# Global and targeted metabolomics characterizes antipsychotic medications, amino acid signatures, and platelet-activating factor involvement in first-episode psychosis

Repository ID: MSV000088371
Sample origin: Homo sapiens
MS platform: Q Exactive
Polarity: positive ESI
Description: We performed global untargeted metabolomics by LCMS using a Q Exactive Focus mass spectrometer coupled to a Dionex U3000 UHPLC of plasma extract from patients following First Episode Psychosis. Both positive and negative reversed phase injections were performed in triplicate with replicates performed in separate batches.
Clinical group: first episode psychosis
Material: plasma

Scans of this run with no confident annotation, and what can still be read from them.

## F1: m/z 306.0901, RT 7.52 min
50.0155(6) = C4H2+•
51.0233(16) = C4H3+
53.0389(6) = C4H5+
62.9428(3)
63.0230(3) = C5H3+
65.0386(31) = C5H5+
92.0500(3) = C6H6N+
95.0490(15) = C6H7O+
109.0285(17) = C6H5O2+
119.0600(4) = C7H7N2+
120.0805(28) = C8H10N+
121.0885(48) = C8H11N+•
130.1728(3)
134.0833(7) = C8H10N2+•
175.0062(6)
185.0012(15) = C6H5N2O3S+
306.0908(100) = C14H16N3O3S+ precursor
What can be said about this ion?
Likely 4-[[4-(dimethylamino)phenyl]diazenyl]benzenesulfonic acid, CN(C)c1ccc(N=Nc2ccc(S(=O)(=O)O)cc2)cc1 (C14H15N3O3S, [M+H]+). Class: Organonitrogen compounds.
Ranked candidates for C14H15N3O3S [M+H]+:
- 0.74 4-[[4-(dimethylamino)phenyl]diazenyl]benzenesulfonic acid, CN(C)c1ccc(N=Nc2ccc(S(=O)(=O)O)cc2)cc1
- 0.26 something else

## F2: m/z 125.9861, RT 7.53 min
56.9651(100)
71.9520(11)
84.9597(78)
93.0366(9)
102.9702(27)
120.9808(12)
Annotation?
Reads as inorganic or metal-containing ion.

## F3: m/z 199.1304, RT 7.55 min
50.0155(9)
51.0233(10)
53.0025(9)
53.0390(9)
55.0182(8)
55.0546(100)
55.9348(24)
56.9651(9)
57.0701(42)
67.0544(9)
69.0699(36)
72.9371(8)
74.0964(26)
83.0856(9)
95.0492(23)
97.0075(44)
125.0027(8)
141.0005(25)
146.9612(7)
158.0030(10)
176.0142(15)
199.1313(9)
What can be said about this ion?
Small ions: 74.0964 C4H12N+, 57.0701 C4H9+.
